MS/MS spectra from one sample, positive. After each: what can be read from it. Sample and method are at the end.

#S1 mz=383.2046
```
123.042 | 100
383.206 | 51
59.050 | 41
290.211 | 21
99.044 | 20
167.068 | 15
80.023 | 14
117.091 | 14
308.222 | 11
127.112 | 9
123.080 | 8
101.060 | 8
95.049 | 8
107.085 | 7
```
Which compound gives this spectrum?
C18H32NaO7+; most likely C18H32O7 as [M+Na]+. No structure assigned. This ion alone may not settle the call. Retention 191 s.
Annotated peaks: 59.050 C3H7O+ | 95.049 C6H7O+ | 99.044 C5H7O2+ | 101.060 C5H9O2+ | 107.085 C8H11+ | 117.091 C6H13O2+ | 123.042 C5H8NaO2+ | 127.112 C8H15O+ | 167.068 C7H12NaO3+ | 383.206 precursor

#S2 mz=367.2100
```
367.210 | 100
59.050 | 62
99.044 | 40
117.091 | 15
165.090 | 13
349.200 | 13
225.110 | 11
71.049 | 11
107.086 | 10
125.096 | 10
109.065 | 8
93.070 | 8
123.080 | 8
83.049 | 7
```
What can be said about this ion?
Best ion formula, uncertain: C20H31O6+. A better scan would help confirm this. Retention 191 s.
Annotated peaks: 59.050 C3H7O+ | 71.049 C4H7O+ | 83.049 C5H7O+ | 93.070 C7H9+ | 99.044 C5H7O2+ | 107.086 C8H11+ | 109.065 C7H9O+ | 117.091 C6H13O2+ | 349.200 C20H29O5+ | 367.210 precursor

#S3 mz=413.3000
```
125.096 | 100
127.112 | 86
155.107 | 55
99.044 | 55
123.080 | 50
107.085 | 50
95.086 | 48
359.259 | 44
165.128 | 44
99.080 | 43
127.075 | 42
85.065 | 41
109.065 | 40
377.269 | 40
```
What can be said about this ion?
By mass alone: 165.128 C11H17O+, 155.107 C9H15O2+, 127.112 C8H15O+, 109.065 C7H9O+, 107.085 C8H11+, 99.080 C6H11O+, 95.086 C7H11+, 85.065 C5H9O+. Formula candidates: C22H41N2O5+, score 0.34. Retention 192 s.

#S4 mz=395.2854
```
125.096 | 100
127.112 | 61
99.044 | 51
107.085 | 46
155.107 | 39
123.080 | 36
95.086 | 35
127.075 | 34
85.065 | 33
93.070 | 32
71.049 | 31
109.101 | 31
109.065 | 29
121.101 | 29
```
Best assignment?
By mass alone: 127.075 C7H11O2+, 109.101 C8H13+, 109.065 C7H9O+, 107.085 C8H11+, 99.044 C5H7O2+, 95.086 C7H11+, 93.070 C7H9+, 85.065 C5H9O+, 71.049 C4H7O+. Retention 192 s.

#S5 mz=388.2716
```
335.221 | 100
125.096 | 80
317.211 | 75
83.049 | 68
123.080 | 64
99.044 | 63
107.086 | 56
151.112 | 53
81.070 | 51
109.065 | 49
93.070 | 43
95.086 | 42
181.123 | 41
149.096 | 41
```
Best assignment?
Best ion formula, uncertain: C20H38NO6+. Retention 204 s.
Annotated peaks: 81.070 C6H9+ | 83.049 C5H7O+ | 93.070 C7H9+ | 95.086 C7H11+ | 99.044 C5H7O2+ | 107.086 C8H11+ | 109.065 C7H9O+ | 149.096 C10H13O+ | 151.112 C10H15O+ | 181.123 C11H17O2+ | 317.211 C20H29O3+ | 335.221 C20H31O4+

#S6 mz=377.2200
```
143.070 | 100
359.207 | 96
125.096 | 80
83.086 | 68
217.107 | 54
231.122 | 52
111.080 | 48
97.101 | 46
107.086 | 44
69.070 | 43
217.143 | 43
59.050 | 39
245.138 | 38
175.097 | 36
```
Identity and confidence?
By mass alone: 143.070 C7H11O3+, 111.080 C7H11O+, 107.086 C8H11+, 97.101 C7H13+, 83.086 C6H11+, 69.070 C5H9+, 59.050 C3H7O+. Formula candidates: C19H29N4O4+, score 0.29. Retention 198 s.

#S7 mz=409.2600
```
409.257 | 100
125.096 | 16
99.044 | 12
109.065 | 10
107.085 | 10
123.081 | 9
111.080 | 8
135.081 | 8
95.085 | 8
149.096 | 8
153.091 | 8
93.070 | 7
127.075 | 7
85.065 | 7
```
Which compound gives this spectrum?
Best ion formula, uncertain: C23H37O6+. The call may need more than this one scan. Retention 204 s.
Annotated peaks: 85.065 C5H9O+ | 93.070 C7H9+ | 95.085 C7H11+ | 99.044 C5H7O2+ | 107.085 C8H11+ | 109.065 C7H9O+ | 111.080 C7H11O+ | 127.075 C7H11O2+ | 135.081 C9H11O+ | 149.096 C10H13O+ | 153.091 C9H13O2+ | 409.257 precursor

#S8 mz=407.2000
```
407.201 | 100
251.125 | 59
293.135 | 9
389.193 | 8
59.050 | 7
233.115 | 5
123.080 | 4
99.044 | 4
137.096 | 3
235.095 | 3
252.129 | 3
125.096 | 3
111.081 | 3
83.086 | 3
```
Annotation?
By mass alone: 111.081 C7H11O+, 99.044 C5H7O2+, 83.086 C6H11+. Retention 193 s.

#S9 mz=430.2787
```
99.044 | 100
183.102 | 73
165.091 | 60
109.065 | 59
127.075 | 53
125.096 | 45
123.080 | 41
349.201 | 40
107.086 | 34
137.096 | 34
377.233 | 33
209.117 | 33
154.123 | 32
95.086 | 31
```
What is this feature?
Composition C22H40NO7+; not identified further. A better scan would help confirm this. Retention 198 s.
Annotated peaks: 95.086 C7H11+ | 99.044 C5H7O2+ | 107.086 C8H11+ | 109.065 C7H9O+ | 127.075 C7H11O2+ | 137.096 C9H13O+ | 154.123 C9H16NO+ | 165.091 C10H13O2+ | 183.102 C10H15O3+ | 209.117 C12H17O3+ | 349.201 C20H29O5+ | 377.233 C22H33O5+

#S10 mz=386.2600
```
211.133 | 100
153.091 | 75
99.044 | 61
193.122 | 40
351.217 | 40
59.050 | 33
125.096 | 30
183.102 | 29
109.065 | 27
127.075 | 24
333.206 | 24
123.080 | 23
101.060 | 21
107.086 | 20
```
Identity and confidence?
By mass alone: 127.075 C7H11O2+, 109.065 C7H9O+, 107.086 C8H11+, 101.060 C5H9O2+, 99.044 C5H7O2+, 59.050 C3H7O+. Retention 193 s.

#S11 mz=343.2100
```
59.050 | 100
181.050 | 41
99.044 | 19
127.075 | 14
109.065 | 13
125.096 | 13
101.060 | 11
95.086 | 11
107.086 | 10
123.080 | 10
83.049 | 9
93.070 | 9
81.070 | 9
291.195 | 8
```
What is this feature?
C18H31O6+; most likely C18H30O6 as [M+H]+. No structure assigned. Retention 189 s.
Annotated peaks: 59.050 C3H7O+ | 81.070 C6H9+ | 83.049 C5H7O+ | 93.070 C7H9+ | 95.086 C7H11+ | 99.044 C5H7O2+ | 101.060 C5H9O2+ | 107.086 C8H11+ | 109.065 C7H9O+ | 127.075 C7H11O2+ | 181.050 C9H9O4+

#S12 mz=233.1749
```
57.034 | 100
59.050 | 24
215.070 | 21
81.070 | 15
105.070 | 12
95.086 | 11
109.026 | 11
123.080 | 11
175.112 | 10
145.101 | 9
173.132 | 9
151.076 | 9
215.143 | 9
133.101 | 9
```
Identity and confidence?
Best ion formula, uncertain: C12H25O4+. Retention 191 s.
Chance of each structure for C12H24O4 [M+H]+: 8% 10-ethenoxydecane-2,3,8-triol, C=COCCC(O)CCCCC(O)C(C)O | 4% CC=COC(C)COCC(C)OCC(C)O (in silico) | 88% other
Annotated peaks: 57.034 C3H5O+ | 59.050 C3H7O+ | 81.070 C6H9+ | 95.086 C7H11+ | 105.070 C8H9+ | 145.101 C11H13+

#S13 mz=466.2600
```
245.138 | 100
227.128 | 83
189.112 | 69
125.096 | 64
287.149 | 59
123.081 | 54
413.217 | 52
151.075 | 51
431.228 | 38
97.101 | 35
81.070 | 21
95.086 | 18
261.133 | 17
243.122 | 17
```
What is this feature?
By mass alone: 97.101 C7H13+, 95.086 C7H11+, 81.070 C6H9+. Retention 204 s.

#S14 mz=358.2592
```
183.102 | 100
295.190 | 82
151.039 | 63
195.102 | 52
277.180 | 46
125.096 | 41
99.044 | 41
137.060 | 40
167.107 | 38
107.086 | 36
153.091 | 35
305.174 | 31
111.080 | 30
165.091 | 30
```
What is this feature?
C19H36NO5+; most likely C19H32O5 as [M+NH4]+. No structure assigned. Retention 188 s.
Annotated peaks: 99.044 C5H7O2+ | 107.086 C8H11+ | 111.080 C7H11O+ | 137.060 C8H9O2+ | 151.039 C8H7O3+ | 153.091 C9H13O2+ | 165.091 C10H13O2+ | 167.107 C10H15O2+ | 183.102 C10H15O3+ | 195.102 C11H15O3+ | 277.180 C17H25O3+ | 295.190 C17H27O4+

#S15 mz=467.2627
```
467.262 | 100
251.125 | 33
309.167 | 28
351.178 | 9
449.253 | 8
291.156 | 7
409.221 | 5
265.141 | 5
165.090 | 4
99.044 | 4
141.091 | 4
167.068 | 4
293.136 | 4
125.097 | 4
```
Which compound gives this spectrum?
Best ion formula, uncertain: C23H40NaO8+. A better scan would help confirm this. Retention 190 s.
Annotated peaks: 99.044 C5H7O2+ | 141.091 C8H13O2+ | 165.090 C8H14NaO2+ | 167.068 C7H12NaO3+ | 251.125 C12H20NaO4+ | 265.141 C13H22NaO4+ | 291.156 C15H24NaO4+ | 293.136 C14H22NaO5+ | 309.167 C15H26NaO5+ | 351.178 C17H28NaO6+ | 449.253 C23H38NaO7+ | 467.262 precursor

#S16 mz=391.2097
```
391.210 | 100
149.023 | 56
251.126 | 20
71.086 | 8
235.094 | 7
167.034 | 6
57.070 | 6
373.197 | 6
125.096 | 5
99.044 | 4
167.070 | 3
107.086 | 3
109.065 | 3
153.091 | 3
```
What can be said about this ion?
C20H32NaO6+; most likely C20H32O6 as [M+Na]+. No structure assigned. Retention 203 s.
Annotated peaks: 57.070 C4H9+ | 71.086 C5H11+ | 99.044 C5H7O2+ | 107.086 C8H11+ | 109.065 C7H9O+ | 149.023 C8H5O3+ | 153.091 C9H13O2+ | 167.034 C8H7O4+ | 167.070 C9H11O3+ | 235.094 C11H16NaO4+ | 251.126 C12H20NaO4+ | 391.210 precursor

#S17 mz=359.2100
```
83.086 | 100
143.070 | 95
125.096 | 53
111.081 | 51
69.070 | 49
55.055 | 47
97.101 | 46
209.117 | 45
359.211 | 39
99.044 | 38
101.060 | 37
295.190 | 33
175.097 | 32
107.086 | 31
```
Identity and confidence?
By mass alone: 143.070 C7H11O3+, 111.081 C7H11O+, 107.086 C8H11+, 101.060 C5H9O2+, 99.044 C5H7O2+, 97.101 C7H13+, 83.086 C6H11+, 69.070 C5H9+, 55.055 C4H7+. Retention 198 s.

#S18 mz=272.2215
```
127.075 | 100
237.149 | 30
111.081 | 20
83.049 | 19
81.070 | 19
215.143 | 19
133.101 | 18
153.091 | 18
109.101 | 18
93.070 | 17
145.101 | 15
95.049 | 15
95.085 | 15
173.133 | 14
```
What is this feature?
C15H30NO3+; most likely C15H26O3 as [M+NH4]+. No structure assigned. Retention 190 s.
Annotated peaks: 81.070 C6H9+ | 83.049 C5H7O+ | 93.070 C7H9+ | 95.049 C6H7O+ | 95.085 C7H11+ | 109.101 C8H13+ | 111.081 C7H11O+ | 127.075 C7H11O2+ | 145.101 C11H13+ | 173.133 C13H17+

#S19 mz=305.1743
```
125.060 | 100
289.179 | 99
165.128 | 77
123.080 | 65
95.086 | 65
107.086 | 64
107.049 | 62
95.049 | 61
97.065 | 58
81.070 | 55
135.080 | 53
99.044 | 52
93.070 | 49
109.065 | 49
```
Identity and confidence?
Best ion formula, uncertain: C18H25O4+. Retention 199 s.
Annotated peaks: 81.070 C6H9+ | 93.070 C7H9+ | 95.049 C6H7O+ | 95.086 C7H11+ | 97.065 C6H9O+ | 99.044 C5H7O2+ | 107.049 C7H7O+ | 107.086 C8H11+ | 109.065 C7H9O+ | 125.060 C7H9O2+ | 135.080 C9H11O+ | 165.128 C11H17O+

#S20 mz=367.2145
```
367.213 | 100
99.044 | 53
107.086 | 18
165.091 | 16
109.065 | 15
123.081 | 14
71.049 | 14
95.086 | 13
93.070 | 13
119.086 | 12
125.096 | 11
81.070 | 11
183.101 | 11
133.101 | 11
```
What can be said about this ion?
Formula candidates: C17H35O6S+, score 0.85; C20H32ClN2O2+, score 0.11. Top candidate: [M+H]+ of C17H34O6S. Assuming C17H35O6S+: fragments: 183.101 C10H15O3+, 165.091 C10H13O2+, 119.086 C9H11+, 109.065 C7H9O+, 107.086 C8H11+, 99.044 C5H7O2+, 95.086 C7H11+, 93.070 C7H9+, 81.070 C6H9+, 71.049 C4H7O+. Retention 203 s.

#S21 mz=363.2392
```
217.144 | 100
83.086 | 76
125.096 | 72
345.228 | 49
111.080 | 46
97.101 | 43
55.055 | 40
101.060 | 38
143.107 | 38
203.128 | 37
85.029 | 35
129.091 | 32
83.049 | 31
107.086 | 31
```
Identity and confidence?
Best ion formula, uncertain: C18H35O7+. Retention 200 s.
Annotated peaks: 55.055 C4H7+ | 83.049 C5H7O+ | 83.086 C6H11+ | 85.029 C4H5O2+ | 97.101 C7H13+ | 101.060 C5H9O2+ | 107.086 C8H11+ | 111.080 C7H11O+ | 129.091 C7H13O2+ | 143.107 C8H15O2+ | 203.128 C10H19O4+ | 217.144 C11H21O4+ | 345.228 C18H33O6+

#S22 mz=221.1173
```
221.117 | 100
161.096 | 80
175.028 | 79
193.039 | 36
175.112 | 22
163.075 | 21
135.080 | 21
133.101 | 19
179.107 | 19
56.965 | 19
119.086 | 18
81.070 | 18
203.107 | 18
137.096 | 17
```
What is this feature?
C13H17O3+; most likely C13H16O3 as [M+H]+. No structure assigned. Retention 192 s.
Chance of each structure for C13H16O3 [M+H]+: 19% CC(=O)C=CC12OC1(C)C=CC(=O)C2(C)C | 81% other
Annotated peaks: 81.070 C6H9+ | 119.086 C9H11+ | 135.080 C9H11O+ | 137.096 C9H13O+ | 161.096 C11H13O+ | 163.075 C10H11O2+ | 175.112 C12H15O+ | 179.107 C11H15O2+ | 203.107 C13H15O2+ | 221.117 precursor

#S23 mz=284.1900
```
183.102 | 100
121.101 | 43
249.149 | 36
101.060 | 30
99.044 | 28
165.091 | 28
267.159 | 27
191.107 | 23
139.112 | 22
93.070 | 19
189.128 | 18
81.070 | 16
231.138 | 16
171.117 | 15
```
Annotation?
By mass alone: 93.070 C7H9+, 81.070 C6H9+. Retention 203 s.

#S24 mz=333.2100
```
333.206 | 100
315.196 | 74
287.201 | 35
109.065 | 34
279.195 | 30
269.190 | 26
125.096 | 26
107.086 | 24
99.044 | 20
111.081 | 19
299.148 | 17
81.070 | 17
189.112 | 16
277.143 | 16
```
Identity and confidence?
By mass alone: 111.081 C7H11O+, 109.065 C7H9O+, 107.086 C8H11+, 99.044 C5H7O2+, 81.070 C6H9+. Retention 197 s.

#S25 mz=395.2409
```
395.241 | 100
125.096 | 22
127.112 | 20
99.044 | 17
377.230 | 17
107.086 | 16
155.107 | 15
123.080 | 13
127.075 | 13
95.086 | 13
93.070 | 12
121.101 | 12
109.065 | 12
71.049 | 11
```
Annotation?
Best ion formula, uncertain: C22H35O6+. Retention 194 s.
Chance of each structure for C22H34O6 [M+H]+: 23% CC1(C)OC2(CCC(C)(C3CCC(C4(C)CCC(=O)O4)O3)O2)C2(C)CCC1O2 | 77% other
Annotated peaks: 71.049 C4H7O+ | 93.070 C7H9+ | 95.086 C7H11+ | 99.044 C5H7O2+ | 107.086 C8H11+ | 109.065 C7H9O+ | 127.075 C7H11O2+ | 127.112 C8H15O+ | 155.107 C9H15O2+ | 395.241 precursor

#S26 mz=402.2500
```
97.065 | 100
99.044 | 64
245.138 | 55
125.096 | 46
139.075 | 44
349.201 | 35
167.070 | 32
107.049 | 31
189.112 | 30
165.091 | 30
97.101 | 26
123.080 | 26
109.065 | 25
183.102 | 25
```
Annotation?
C20H36NO7+; most likely C20H32O7 as [M+NH4]+. No structure assigned. Retention 194 s.
Annotated peaks: 97.065 C6H9O+ | 97.101 C7H13+ | 99.044 C5H7O2+ | 107.049 C7H7O+ | 109.065 C7H9O+ | 139.075 C8H11O2+ | 165.091 C10H13O2+ | 167.070 C9H11O3+ | 183.102 C10H15O3+ | 189.112 C9H17O4+ | 245.138 C12H21O5+ | 349.201 C20H29O5+

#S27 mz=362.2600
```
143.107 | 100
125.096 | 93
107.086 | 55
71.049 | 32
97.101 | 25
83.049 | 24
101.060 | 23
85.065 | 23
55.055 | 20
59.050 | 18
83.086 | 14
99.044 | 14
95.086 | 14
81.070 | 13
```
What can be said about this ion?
By mass alone: 143.107 C8H15O2+, 107.086 C8H11+, 101.060 C5H9O2+, 99.044 C5H7O2+, 97.101 C7H13+, 95.086 C7H11+, 85.065 C5H9O+, 83.086 C6H11+, 83.049 C5H7O+, 81.070 C6H9+, 71.049 C4H7O+, 59.050 C3H7O+, 55.055 C4H7+. Retention 195 s.

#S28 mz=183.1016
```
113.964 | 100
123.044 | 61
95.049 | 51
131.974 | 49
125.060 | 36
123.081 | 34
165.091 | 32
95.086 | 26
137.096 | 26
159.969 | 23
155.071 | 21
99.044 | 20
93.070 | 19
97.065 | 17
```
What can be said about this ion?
C10H15O3+; most likely C10H14O3 as [M+H]+. No structure assigned. Retention 198 s.
Annotated peaks: 93.070 C7H9+ | 95.049 C6H7O+ | 95.086 C7H11+ | 97.065 C6H9O+ | 99.044 C5H7O2+ | 123.044 C7H7O2+ | 125.060 C7H9O2+ | 137.096 C9H13O+ | 155.071 C8H11O3+ | 165.091 C10H13O2+

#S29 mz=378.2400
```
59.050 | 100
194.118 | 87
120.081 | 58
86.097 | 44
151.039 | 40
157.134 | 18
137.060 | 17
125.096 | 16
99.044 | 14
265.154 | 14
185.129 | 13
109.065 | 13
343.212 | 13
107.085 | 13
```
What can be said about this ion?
By mass alone: 157.134 C8H17N2O+, 120.081 C8H10N+, 109.065 C7H9O+, 107.085 C8H11+, 99.044 C5H7O2+, 86.097 C5H12N+, 59.050 C3H7O+. Formula candidates: C18H37NO5P+, score 0.38. Retention 188 s.

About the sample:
Organism: Homo sapiens
Acquired on: Q Exactive
Method: C18 positive ESI, Q Exactive
Extract: ethanol-water (9:1)
Material: vagina
Clinical group: healthy
Study: Amerindians UrbanizationGradient
Tags: feces, urine, skin, urban
Repository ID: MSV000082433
